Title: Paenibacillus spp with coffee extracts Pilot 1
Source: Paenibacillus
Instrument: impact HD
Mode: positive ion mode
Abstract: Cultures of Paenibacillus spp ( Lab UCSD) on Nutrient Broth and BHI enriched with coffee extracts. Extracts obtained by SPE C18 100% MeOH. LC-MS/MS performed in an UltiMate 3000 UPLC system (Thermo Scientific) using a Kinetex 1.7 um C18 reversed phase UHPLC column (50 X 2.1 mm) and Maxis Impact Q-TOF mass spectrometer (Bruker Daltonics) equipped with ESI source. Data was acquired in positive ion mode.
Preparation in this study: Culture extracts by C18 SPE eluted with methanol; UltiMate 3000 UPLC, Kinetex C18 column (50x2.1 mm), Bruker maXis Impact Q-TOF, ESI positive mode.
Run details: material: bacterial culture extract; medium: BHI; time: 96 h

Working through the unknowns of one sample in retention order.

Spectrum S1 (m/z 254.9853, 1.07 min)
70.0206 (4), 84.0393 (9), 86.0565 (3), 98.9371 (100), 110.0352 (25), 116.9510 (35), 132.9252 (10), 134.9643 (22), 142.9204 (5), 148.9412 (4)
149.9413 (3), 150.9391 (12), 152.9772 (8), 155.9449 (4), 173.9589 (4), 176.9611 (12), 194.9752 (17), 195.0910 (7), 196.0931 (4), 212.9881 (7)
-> Likely inorganic or metal-containing ion. Confidence 0.80.

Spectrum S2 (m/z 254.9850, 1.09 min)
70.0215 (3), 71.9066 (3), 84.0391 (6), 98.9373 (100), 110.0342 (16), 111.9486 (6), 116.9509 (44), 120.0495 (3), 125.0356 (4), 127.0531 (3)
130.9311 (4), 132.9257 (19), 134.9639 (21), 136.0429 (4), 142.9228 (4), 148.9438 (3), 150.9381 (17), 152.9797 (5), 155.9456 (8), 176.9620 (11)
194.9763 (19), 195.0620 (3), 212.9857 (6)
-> Likely inorganic or metal-containing ion. Confidence 0.80.

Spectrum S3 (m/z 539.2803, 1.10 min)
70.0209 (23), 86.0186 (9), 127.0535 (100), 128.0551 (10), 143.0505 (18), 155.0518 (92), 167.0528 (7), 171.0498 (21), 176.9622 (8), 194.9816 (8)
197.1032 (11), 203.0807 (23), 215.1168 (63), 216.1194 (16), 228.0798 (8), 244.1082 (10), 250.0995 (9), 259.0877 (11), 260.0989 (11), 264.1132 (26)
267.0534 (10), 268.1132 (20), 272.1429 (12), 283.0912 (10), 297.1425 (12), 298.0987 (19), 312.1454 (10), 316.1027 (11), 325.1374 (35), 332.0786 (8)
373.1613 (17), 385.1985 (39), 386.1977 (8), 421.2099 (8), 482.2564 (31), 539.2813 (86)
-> Low-mass fragments fit 127.0535 C10H7+.

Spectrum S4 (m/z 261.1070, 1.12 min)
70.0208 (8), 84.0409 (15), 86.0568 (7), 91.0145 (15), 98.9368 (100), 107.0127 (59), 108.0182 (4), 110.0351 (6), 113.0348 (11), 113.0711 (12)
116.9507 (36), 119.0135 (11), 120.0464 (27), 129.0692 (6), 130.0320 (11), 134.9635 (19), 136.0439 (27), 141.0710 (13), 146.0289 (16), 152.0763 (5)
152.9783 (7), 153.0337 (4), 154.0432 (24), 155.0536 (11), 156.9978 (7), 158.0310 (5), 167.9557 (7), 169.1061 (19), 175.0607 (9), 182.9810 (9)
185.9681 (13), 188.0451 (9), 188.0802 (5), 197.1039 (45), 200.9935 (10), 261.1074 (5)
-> Low-mass fragments fit 113.0711 C5H9N2O+, 113.0348 C4H5N2O2+.

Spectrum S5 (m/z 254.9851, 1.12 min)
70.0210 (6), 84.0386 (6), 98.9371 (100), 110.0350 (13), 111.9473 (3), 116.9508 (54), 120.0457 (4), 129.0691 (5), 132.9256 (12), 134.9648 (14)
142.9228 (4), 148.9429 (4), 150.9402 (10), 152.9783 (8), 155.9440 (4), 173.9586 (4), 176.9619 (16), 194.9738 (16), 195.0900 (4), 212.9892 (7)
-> Likely inorganic or metal-containing ion. Confidence 0.80.

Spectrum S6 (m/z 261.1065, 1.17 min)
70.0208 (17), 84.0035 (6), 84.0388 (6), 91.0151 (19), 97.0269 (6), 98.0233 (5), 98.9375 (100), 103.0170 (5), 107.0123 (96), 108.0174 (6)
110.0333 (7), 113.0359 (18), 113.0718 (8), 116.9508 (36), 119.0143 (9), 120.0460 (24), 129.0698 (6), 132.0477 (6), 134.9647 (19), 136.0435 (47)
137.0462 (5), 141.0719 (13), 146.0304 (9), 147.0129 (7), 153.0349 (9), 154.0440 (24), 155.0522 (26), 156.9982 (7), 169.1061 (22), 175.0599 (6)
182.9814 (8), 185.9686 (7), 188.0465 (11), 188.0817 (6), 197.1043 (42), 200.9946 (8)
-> Low-mass fragments fit 129.0698 C10H9+, 98.0233 C4H4NO2+.

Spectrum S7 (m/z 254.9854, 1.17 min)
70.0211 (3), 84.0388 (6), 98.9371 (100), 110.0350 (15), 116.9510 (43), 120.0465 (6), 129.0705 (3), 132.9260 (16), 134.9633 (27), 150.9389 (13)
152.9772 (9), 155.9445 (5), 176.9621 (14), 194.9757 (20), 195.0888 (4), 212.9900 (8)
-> Likely inorganic or metal-containing ion. Confidence 0.80.

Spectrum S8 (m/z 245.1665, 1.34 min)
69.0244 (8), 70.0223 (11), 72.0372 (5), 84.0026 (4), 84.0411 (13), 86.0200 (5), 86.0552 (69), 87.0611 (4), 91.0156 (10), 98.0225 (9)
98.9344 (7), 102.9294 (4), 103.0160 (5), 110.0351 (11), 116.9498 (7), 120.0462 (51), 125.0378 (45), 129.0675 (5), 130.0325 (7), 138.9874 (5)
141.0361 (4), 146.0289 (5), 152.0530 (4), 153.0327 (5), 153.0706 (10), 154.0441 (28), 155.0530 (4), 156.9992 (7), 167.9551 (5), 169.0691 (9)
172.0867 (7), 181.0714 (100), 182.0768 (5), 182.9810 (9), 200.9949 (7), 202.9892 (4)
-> Not annotated.

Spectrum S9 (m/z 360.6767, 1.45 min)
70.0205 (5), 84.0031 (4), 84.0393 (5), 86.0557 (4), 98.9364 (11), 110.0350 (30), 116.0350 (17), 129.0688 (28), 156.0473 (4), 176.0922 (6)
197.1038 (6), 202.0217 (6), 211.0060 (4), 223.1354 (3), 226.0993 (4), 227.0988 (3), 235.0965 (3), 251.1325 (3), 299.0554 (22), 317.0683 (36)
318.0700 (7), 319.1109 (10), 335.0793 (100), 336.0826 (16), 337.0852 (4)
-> Low-mass fragments fit 116.0350 C4H6NO3+, 110.0350 C4H4N3O+.

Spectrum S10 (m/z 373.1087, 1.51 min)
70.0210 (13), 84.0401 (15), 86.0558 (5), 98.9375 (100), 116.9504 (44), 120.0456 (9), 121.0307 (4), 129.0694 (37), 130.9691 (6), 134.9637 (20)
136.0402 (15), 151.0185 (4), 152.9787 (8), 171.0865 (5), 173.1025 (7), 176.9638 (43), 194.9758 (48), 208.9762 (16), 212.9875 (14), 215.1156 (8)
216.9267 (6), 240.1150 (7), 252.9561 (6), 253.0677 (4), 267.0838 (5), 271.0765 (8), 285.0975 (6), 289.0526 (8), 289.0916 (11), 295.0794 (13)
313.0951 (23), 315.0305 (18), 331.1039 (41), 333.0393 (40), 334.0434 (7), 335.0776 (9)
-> Low-mass fragments fit 173.1025 C6H13N4O2+, 129.0694 C10H9+.

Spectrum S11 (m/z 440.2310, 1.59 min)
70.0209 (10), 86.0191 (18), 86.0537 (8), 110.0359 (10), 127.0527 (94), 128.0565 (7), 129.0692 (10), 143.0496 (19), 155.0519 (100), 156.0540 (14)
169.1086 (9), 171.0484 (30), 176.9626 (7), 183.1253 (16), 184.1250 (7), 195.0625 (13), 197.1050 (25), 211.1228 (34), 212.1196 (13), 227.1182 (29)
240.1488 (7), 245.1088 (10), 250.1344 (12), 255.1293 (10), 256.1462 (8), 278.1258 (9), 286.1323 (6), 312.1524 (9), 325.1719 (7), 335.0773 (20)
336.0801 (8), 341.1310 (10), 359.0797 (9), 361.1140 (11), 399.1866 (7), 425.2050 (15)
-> Low-mass fragments fit 129.0692 C10H9+.

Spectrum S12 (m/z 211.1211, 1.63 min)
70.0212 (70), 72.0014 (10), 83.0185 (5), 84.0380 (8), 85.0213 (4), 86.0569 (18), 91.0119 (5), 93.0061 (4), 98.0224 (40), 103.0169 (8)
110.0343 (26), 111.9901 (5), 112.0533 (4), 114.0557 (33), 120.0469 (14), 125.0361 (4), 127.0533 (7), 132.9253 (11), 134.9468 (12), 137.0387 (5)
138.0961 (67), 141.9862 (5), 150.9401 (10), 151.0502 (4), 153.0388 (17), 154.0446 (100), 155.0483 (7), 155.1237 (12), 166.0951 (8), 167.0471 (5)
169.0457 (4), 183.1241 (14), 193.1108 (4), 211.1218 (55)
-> Low-mass fragments fit 114.0557 C5H8NO2+.

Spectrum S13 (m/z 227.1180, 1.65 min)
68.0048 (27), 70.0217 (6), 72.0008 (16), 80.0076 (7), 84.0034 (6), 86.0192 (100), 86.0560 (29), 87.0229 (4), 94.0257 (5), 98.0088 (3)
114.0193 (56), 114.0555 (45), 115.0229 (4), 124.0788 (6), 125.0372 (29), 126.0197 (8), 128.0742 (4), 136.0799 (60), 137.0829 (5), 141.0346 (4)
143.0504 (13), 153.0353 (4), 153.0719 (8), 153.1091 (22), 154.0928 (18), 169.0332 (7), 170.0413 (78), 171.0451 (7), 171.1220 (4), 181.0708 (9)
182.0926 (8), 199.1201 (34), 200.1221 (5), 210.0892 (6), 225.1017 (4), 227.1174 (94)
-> Unassigned.

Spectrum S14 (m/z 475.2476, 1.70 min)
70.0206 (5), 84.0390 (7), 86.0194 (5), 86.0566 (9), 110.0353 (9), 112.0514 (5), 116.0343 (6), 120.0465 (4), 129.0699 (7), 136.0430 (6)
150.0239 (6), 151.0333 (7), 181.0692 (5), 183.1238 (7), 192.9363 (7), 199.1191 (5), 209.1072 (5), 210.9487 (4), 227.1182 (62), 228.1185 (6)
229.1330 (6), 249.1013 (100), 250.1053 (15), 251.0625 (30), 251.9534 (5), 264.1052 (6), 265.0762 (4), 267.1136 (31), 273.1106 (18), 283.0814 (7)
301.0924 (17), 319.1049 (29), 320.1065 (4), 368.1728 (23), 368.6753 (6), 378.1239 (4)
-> Low-mass fragments fit 129.0699 C10H9+, 116.0343 C4H6NO3+.

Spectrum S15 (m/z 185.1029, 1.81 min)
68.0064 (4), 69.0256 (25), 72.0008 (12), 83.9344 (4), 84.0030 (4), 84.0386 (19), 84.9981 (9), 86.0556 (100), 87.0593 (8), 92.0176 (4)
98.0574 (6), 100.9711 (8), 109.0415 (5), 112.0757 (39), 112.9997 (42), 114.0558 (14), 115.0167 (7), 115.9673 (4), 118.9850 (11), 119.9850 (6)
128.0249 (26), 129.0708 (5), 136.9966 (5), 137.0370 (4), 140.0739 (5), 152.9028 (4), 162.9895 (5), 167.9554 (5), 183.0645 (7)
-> Low-mass fragments fit 114.0558 C5H8NO2+, 112.0757 C6H10NO+.

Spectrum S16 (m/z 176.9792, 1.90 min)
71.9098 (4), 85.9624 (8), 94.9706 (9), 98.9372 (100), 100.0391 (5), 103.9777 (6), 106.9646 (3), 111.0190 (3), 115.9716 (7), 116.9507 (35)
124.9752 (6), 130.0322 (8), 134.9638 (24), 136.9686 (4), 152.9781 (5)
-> Likely inorganic or metal-containing ion. Confidence 0.80.
